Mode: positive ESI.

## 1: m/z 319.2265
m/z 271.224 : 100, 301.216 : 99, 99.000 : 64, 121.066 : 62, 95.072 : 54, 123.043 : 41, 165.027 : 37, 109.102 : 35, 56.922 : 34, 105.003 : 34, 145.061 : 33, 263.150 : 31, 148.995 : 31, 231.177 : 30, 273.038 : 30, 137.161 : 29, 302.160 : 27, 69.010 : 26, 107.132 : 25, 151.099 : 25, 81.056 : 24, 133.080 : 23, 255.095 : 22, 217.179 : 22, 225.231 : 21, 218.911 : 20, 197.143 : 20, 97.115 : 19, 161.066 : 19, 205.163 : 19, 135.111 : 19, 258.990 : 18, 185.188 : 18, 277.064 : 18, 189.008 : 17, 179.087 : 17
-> Best ion formula, uncertain: C20H31O3+. tR 14.0 min.

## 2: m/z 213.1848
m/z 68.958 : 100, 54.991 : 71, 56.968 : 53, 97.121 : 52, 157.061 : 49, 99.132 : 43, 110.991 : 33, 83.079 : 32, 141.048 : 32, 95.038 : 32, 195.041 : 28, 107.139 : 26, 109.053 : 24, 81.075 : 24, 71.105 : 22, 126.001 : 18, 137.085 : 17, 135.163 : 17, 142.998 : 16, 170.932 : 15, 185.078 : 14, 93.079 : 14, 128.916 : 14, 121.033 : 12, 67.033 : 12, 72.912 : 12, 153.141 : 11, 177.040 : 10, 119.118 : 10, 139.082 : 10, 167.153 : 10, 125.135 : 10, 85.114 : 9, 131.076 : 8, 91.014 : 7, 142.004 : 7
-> Best ion formula, uncertain: C13H25O2+. Some main peaks are unassigned, so the spectrum may be mixed. tR 14.0 min.

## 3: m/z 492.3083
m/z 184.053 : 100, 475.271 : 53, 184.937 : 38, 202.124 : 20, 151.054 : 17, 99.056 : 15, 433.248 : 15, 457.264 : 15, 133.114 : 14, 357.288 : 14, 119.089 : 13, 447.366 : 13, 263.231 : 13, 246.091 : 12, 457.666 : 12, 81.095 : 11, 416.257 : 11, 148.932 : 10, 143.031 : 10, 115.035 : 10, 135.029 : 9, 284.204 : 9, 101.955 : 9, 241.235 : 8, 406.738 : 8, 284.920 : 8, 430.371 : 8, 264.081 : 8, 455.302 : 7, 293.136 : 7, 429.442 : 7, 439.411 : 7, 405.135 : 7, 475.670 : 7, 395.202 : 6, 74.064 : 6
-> The ion is C24H47NO7P+. A better scan would help confirm this. tR 14.0 min.

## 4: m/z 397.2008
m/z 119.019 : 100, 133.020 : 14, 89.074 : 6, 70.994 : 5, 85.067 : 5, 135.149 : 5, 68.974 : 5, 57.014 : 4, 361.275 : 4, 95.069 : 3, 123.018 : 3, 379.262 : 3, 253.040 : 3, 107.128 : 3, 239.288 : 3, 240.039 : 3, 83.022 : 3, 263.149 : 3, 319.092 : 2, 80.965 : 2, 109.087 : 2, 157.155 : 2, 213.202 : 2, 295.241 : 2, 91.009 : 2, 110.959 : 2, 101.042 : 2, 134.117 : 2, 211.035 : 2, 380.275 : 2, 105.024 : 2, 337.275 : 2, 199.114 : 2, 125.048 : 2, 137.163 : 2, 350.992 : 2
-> The ion is C24H29O5+. A better scan would help confirm this. Some main peaks are unassigned, so the spectrum may be mixed. tR 14.0 min.

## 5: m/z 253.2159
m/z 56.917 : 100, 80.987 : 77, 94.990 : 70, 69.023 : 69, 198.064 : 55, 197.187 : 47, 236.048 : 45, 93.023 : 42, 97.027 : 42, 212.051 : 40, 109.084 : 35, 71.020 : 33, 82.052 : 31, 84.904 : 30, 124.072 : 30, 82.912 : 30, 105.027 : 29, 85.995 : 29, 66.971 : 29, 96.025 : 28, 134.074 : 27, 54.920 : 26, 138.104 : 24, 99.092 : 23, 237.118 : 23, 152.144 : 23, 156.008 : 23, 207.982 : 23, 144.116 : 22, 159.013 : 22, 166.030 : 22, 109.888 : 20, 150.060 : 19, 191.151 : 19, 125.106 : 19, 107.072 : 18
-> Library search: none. Formula: undetermined. tR 14.0 min.

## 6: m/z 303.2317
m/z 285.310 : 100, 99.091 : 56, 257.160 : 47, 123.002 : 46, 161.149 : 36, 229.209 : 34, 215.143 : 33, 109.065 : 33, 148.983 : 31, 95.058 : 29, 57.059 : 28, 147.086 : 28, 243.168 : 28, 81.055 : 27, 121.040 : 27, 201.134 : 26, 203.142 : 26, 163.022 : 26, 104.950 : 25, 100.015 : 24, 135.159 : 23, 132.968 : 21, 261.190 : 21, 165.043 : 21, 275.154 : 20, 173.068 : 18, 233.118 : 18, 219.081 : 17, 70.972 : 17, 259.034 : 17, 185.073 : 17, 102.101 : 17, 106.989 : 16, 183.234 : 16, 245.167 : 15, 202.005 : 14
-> Best ion formula, uncertain: C20H31O2+. tR 14.0 min.

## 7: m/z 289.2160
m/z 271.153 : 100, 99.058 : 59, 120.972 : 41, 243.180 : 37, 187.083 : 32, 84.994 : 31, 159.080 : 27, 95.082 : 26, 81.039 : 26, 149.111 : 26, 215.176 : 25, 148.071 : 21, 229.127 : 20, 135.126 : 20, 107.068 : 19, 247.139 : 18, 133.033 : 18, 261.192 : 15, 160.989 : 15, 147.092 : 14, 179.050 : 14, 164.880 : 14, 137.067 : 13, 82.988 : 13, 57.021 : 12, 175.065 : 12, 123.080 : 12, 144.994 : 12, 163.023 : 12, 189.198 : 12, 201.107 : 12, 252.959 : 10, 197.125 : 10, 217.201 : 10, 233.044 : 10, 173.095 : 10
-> Best ion formula, uncertain: C19H29O2+. A better scan would help confirm this. Some main peaks are unassigned, so the spectrum may be mixed. tR 14.0 min.

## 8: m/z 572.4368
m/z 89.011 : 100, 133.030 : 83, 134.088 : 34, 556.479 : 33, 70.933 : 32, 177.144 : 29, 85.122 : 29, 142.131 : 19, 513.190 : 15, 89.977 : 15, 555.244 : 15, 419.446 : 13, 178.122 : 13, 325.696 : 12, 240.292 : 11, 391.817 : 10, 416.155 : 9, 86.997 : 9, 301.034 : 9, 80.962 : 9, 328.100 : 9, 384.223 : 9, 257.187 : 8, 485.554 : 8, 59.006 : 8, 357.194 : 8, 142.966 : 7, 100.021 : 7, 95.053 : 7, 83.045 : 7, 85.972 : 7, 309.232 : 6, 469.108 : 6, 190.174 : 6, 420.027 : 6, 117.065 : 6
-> The ion is C28H62NO10+. A better scan would help confirm this. Some main peaks are unassigned, so the spectrum may be mixed. tR 14.0 min.

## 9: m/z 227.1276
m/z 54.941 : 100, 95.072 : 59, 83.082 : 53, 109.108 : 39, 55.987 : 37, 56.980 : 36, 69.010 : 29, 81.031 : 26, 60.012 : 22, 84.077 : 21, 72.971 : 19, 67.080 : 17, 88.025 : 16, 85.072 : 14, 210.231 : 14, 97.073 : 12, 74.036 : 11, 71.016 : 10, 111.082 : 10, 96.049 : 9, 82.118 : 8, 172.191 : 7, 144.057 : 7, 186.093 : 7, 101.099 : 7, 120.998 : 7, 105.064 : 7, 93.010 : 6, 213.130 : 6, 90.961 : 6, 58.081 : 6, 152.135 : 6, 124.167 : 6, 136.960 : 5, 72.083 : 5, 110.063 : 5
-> The ion is C12H19O4+. A better scan would help confirm this. Some main peaks are unassigned, so the spectrum may be mixed. tR 14.0 min.

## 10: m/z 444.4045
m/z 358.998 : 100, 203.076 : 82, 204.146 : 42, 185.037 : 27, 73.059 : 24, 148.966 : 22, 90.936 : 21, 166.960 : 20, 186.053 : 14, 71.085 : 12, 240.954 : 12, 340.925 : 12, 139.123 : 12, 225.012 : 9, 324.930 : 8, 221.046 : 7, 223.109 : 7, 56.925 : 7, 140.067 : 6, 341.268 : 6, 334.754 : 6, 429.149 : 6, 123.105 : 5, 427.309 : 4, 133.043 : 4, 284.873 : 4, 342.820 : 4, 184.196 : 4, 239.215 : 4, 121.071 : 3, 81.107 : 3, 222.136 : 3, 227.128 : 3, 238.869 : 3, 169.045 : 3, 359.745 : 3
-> The ion is C26H54NO4+. A better scan would help confirm this. Some main peaks are unassigned, so the spectrum may be mixed. tR 14.0 min.

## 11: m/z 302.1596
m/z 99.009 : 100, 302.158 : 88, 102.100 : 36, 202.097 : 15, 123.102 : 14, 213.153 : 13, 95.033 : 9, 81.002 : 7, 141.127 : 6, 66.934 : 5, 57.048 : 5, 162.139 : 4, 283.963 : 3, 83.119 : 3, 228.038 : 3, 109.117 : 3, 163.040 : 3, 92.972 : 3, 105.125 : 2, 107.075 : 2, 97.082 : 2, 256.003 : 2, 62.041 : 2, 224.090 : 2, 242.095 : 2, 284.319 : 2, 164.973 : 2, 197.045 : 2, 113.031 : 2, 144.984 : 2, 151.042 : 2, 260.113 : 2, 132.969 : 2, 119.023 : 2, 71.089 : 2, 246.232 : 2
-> The ion is C14H24NO6+. A better scan would help confirm this. tR 14.0 min.

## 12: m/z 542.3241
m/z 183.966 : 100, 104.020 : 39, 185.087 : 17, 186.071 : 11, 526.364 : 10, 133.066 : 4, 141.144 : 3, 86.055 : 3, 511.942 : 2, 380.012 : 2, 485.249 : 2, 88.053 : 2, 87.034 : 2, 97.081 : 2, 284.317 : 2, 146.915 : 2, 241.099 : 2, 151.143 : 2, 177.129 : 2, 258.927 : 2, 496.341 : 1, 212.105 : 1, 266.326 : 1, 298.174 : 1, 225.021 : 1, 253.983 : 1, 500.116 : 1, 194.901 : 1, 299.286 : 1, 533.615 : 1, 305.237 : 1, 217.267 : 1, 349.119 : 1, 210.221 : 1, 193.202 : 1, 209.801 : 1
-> The ion is C28H49NO7P+. A better scan would help confirm this. Some main peaks are unassigned, so the spectrum may be mixed. tR 14.0 min.

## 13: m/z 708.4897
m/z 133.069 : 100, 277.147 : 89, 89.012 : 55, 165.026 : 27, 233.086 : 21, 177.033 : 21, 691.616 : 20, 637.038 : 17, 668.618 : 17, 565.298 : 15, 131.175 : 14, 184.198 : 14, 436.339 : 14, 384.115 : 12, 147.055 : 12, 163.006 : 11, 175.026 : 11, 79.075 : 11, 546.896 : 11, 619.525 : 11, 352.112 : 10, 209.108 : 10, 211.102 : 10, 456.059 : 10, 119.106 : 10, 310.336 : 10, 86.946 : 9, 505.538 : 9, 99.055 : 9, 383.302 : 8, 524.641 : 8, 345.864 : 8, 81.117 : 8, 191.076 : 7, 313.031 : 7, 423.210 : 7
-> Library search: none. Formula: undetermined. tR 14.0 min.

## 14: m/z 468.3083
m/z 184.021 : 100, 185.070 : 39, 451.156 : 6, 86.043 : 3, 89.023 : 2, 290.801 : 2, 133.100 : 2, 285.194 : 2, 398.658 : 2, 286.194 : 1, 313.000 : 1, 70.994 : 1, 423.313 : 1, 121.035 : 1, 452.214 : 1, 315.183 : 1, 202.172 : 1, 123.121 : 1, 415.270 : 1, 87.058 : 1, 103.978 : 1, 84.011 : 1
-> The ion is C22H47NO7P+. A better scan would help confirm this. Some main peaks are unassigned, so the spectrum may be mixed. tR 14.0 min.

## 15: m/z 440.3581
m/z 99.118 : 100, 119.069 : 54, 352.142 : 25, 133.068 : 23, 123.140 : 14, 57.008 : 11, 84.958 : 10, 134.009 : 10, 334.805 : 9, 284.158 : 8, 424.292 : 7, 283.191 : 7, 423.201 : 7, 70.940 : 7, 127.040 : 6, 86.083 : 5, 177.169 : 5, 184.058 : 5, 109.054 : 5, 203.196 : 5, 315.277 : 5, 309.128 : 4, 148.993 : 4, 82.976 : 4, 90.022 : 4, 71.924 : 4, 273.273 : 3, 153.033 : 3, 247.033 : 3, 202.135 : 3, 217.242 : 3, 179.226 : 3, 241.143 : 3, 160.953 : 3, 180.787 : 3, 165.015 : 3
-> The ion is C22H50NO7+. A better scan would help confirm this. tR 14.0 min.

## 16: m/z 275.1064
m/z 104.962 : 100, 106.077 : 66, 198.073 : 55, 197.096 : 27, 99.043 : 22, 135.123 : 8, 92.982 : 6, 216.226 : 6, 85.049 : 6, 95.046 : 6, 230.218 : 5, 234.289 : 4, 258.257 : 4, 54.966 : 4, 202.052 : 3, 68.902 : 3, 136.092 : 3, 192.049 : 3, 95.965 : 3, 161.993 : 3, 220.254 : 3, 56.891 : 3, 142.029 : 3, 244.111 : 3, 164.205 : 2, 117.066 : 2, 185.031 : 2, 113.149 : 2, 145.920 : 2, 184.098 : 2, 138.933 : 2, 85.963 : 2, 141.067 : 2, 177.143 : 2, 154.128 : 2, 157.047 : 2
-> The ion is C19H15O2+. A better scan would help confirm this. Some main peaks are unassigned, so the spectrum may be mixed. tR 14.0 min.

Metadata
Sample origin: Homo sapiens
Mass spectrometer: Orbitrap Eclipse
Study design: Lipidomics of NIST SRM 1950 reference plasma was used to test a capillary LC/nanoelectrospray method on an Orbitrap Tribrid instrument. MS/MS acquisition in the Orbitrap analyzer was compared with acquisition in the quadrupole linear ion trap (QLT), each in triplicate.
Sample metadata: material: plasma (NIST SRM 1950 reference material); method: MS/MS in quadrupole linear ion trap
Project: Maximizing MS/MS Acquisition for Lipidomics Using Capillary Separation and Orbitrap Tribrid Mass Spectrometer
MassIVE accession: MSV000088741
